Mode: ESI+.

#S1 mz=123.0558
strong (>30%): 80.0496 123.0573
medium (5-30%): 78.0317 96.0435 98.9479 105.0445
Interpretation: Neutral losses: H2O to 105.0445, HNCO to 80.0496. Formula candidates: C6H7N2O+ (score 0.87, explains 75%). The first would be C6H6N2O as [M+H]+. If C6H7N2O+: fragments: 105.0445 C6H5N2+, 96.0435 C5H6NO+, 80.0496 C5H6N+. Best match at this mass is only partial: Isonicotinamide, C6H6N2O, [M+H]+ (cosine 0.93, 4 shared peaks). Retention 3.2 min.

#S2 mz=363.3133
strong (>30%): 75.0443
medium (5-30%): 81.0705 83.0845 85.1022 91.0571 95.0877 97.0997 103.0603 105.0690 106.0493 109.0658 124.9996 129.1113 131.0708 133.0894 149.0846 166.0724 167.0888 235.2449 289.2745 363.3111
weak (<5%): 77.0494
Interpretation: Fragments with one fitting formula: 106.0493 C3H8NO3+, 97.0997 C7H13+, 85.1022 C6H13+, 83.0845 C6H11+, 81.0705 C6H9+, 75.0443 C3H7O2+. Formula candidates: C20H43O5+ (score 0.14, explains 56%). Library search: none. Retention 3.3 min.

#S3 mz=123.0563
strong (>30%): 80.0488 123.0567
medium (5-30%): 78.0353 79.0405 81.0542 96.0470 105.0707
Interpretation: [M+H]+ of C6H6N2O, probably Nicotinamide, NC(=O)c1cccnc1. Retention 3.3 min.
Possible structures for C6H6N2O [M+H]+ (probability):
Nicotinamide, NC(=O)c1cccnc1: 89%
other: 11%
Annotated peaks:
123.0567 = precursor
80.0488 = C5H6N+
78.0353 = C5H4N+

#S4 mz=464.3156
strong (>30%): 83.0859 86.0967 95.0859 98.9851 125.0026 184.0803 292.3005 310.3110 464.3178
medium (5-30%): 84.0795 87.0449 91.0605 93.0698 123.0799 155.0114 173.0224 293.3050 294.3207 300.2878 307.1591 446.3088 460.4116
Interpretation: A weak lead: LPE O-18:2, C23H46NO6P, [M+H]+. A better scan would help confirm this. Retention 3.3 min.
Annotated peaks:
464.3178 = precursor
446.3088 = C23H45NO5P+
310.3110 = C20H40NO+
300.2878 = C18H38NO2+
292.3005 = C20H38N+
123.0799 = C8H11O+
98.9851 = H4O4P+
95.0859 = C7H11+
93.0698 = C7H9+
87.0449 = C4H7O2+
86.0967 = C5H12N+
84.0795 = C5H10N+
83.0859 = C6H11+

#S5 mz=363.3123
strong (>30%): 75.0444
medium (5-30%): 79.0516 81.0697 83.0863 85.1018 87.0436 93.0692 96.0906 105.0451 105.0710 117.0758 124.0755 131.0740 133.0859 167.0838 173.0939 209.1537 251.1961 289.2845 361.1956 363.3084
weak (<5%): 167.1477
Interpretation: Fragments with one fitting formula: 87.0436 C4H7O2+, 85.1018 C6H13+, 83.0863 C6H11+, 75.0444 C3H7O2+. Formula candidates: C20H43O5+ (score 0.35, explains 56%). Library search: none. Retention 3.3 min.

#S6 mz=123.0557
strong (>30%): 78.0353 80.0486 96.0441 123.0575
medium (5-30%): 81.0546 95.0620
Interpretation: Neutral losses: HCN to 96.0441, CO to 95.0620, CH3NO to 78.0353. Formula candidates: C6H7N2O+ (score 0.81, explains 86%). The first would be C6H6N2O as [M+H]+. If C6H7N2O+: fragments: 96.0441 C5H6NO+, 95.0620 C5H7N2+, 80.0486 C5H6N+, 78.0353 C5H4N+. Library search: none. Retention 3.3 min.

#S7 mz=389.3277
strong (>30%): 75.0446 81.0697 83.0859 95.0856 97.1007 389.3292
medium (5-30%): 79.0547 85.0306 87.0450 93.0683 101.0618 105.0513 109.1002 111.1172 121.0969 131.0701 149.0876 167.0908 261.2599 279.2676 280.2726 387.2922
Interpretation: Ion C22H45O5+, likely [M+H]+ of C22H44O5; structure open. Retention 3.3 min.
Annotated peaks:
389.3292 = precursor
279.2676 = C19H35O+
261.2599 = C19H33+
167.0908 = C6H15O5+
131.0701 = C6H11O3+
111.1172 = C8H15+
109.1002 = C8H13+
97.1007 = C7H13+
95.0856 = C7H11+
93.0683 = C7H9+
87.0450 = C4H7O2+
83.0859 = C6H11+
81.0697 = C6H9+
79.0547 = C6H7+
75.0446 = C3H7O2+

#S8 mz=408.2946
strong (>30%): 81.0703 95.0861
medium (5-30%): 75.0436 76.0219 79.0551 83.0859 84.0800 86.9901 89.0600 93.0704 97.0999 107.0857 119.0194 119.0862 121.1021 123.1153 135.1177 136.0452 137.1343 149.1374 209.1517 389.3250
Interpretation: Fragments with one fitting formula: 137.1343 C10H17+, 135.1177 C10H15+, 121.1021 C9H13+, 97.0999 C7H13+, 89.0600 C4H9O2+, 84.0800 C5H10N+, 83.0859 C6H11+, 79.0551 C6H7+, 75.0436 C3H7O2+. Formula candidates: C20H42NO7+ (score 0.47, explains 78%); C24H42NO2S+ (score 0.47, explains 88%). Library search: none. Retention 3.4 min.

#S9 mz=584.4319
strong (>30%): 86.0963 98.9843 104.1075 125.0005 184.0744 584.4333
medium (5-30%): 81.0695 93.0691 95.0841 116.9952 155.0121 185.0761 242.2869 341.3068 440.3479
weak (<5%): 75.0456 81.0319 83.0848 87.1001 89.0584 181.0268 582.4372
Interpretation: Fragments with one fitting formula: 104.1075 C5H14NO+, 86.0963 C5H12N+. Commonly read as 104.1075 (choline), though other structures fit. No formula scored well. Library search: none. Retention 3.4 min.

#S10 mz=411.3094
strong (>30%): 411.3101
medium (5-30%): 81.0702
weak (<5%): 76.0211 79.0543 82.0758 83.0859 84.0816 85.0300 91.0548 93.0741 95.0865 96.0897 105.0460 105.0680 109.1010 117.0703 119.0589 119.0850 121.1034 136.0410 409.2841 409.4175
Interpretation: Fragments with one fitting formula: 95.0865 C7H11+, 85.0300 C4H5O2+, 84.0816 C5H10N+, 83.0859 C6H11+. Commonly read as 84.0816 (lysine or pipecolate immonium), though other structures fit. No formula scored well. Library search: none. Retention 3.4 min.

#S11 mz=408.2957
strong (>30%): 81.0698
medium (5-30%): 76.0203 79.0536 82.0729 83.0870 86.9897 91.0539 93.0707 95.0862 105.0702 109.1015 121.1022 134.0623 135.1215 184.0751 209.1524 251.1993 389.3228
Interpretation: Fragments with one fitting formula: 121.1022 C9H13+, 95.0862 C7H11+, 93.0707 C7H9+, 83.0870 C6H11+. No formula scored well. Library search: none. Retention 3.4 min.

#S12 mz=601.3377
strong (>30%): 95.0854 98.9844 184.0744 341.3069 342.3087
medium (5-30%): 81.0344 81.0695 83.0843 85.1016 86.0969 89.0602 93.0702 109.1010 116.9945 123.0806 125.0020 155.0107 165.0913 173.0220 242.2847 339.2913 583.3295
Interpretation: Fragments with one fitting formula: 89.0602 C4H9O2+, 86.0969 C5H12N+, 85.1016 C6H13+, 83.0843 C6H11+. No formula scored well. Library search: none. Retention 3.4 min.

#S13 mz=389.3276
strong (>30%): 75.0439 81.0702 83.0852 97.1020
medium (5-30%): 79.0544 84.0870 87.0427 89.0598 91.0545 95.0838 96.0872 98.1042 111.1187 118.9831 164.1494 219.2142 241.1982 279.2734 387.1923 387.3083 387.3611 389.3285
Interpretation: Best ion formula, uncertain: C22H45O5+. A better scan would help confirm this. Retention 3.4 min.
Annotated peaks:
389.3285 = precursor
111.1187 = C8H15+
97.1020 = C7H13+
95.0838 = C7H11+
91.0545 = C7H7+
87.0427 = C4H7O2+
83.0852 = C6H11+
81.0702 = C6H9+
79.0544 = C6H7+
75.0439 = C3H7O2+

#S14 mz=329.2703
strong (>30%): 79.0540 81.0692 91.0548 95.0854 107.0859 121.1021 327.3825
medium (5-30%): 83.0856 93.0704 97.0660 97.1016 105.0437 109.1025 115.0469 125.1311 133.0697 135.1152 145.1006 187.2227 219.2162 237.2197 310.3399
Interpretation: Best ion formula, uncertain: C19H37O4+. Retention 3.4 min.
Annotated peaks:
237.2197 = C16H29O+
145.1006 = C11H13+
135.1152 = C10H15+
125.1311 = C9H17+
121.1021 = C9H13+
109.1025 = C8H13+
107.0859 = C8H11+
97.1016 = C7H13+
97.0660 = C6H9O+
95.0854 = C7H11+
93.0704 = C7H9+
91.0548 = C7H7+
83.0856 = C6H11+
81.0692 = C6H9+
79.0540 = C6H7+

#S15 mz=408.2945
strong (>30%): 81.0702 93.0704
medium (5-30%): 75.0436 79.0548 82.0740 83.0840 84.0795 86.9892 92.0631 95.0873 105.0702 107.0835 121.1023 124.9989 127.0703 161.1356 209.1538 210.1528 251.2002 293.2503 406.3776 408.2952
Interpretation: Fragments with one fitting formula: 121.1023 C9H13+, 95.0873 C7H11+, 84.0795 C5H10N+, 83.0840 C6H11+, 75.0436 C3H7O2+. No formula scored well. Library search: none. Retention 3.4 min.

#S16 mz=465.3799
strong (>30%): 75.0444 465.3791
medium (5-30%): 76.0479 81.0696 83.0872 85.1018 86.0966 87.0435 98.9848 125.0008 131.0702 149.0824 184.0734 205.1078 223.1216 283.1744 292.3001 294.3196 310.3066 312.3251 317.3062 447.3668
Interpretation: Fragments with one fitting formula: 87.0435 C4H7O2+, 86.0966 C5H12N+, 85.1018 C6H13+, 83.0872 C6H11+, 75.0444 C3H7O2+. Formula candidates: C26H49N4O3+ (score 0.24, explains 82%). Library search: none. Retention 3.5 min.

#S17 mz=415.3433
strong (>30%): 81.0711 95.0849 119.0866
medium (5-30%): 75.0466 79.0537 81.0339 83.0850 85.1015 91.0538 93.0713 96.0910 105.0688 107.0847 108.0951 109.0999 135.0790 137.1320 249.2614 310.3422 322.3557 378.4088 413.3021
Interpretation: Formula candidates: C24H47O5+ (score 0.74, explains 77%). The first would be C24H46O5 as [M+H]+. If C24H47O5+: fragment formulas: 137.1320 C10H17+, 135.0790 C9H11O+, 119.0866 C9H11+, 109.0999 C8H13+, 107.0847 C8H11+, 105.0688 C8H9+, 95.0849 C7H11+, 93.0713 C7H9+, 91.0538 C7H7+, 85.1015 C6H13+, 83.0850 C6H11+, 81.0711 C6H9+, 81.0339 C5H5O+, 79.0537 C6H7+. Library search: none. Retention 3.5 min.

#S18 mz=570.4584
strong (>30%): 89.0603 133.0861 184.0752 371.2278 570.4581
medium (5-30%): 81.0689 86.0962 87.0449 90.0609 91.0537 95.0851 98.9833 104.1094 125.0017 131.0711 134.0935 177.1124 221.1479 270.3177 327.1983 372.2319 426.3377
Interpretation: Fragments with one fitting formula: 89.0603 C4H9O2+, 87.0449 C4H7O2+, 86.0962 C5H12N+. Commonly read as 89.0603 (polyethylene glycol unit), though other structures fit. No formula scored well. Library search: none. Retention 3.5 min.

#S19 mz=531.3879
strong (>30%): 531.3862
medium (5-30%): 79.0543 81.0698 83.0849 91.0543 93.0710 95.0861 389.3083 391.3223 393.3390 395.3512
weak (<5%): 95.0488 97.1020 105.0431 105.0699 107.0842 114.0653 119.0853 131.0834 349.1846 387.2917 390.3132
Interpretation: Fragments with one fitting formula: 97.1020 C7H13+, 93.0710 C7H9+, 83.0849 C6H11+. No formula scored well. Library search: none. Retention 3.5 min.

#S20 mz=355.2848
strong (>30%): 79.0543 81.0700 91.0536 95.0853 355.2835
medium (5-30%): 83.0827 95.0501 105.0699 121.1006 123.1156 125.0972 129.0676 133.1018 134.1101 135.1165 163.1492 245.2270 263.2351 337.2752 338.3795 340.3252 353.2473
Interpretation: A weak lead: MG 18:2, C21H38O4, [M+H]+. Retention 3.5 min.
Annotated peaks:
355.2835 = precursor
337.2752 = C21H37O3+
263.2351 = C18H31O+
245.2270 = C18H29+
163.1492 = C12H19+
135.1165 = C10H15+
133.1018 = C10H13+
125.0972 = C8H13O+
123.1156 = C9H15+
121.1006 = C9H13+
105.0699 = C8H9+
95.0853 = C7H11+
95.0501 = C6H7O+
91.0536 = C7H7+
81.0700 = C6H9+
79.0543 = C6H7+

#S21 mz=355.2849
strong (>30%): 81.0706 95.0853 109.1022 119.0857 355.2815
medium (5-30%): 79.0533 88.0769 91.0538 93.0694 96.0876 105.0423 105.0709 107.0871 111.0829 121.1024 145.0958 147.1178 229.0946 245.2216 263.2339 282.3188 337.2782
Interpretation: Ion C21H39O4+, likely [M+H]+ of C21H38O4; structure open. Retention 3.5 min.
Annotated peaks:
355.2815 = precursor
337.2782 = C21H37O3+
147.1178 = C11H15+
121.1024 = C9H13+
119.0857 = C9H11+
109.1022 = C8H13+
107.0871 = C8H11+
105.0709 = C8H9+
95.0853 = C7H11+
93.0694 = C7H9+
91.0538 = C7H7+
81.0706 = C6H9+
79.0533 = C6H7+

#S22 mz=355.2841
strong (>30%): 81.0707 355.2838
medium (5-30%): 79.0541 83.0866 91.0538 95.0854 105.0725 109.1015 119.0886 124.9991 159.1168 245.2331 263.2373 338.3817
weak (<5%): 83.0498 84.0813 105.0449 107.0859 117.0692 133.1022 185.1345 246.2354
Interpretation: Best ion formula, uncertain: C21H39O4+. Retention 3.6 min.
Annotated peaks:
355.2838 = precursor
263.2373 = C18H31O+
185.1345 = C14H17+
159.1168 = C12H15+
133.1022 = C10H13+
117.0692 = C9H9+
109.1015 = C8H13+
107.0859 = C8H11+
95.0854 = C7H11+
91.0538 = C7H7+
83.0866 = C6H11+
83.0498 = C5H7O+
81.0707 = C6H9+
79.0541 = C6H7+

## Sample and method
Organism: Mus musculus
Instrument: maXis
Data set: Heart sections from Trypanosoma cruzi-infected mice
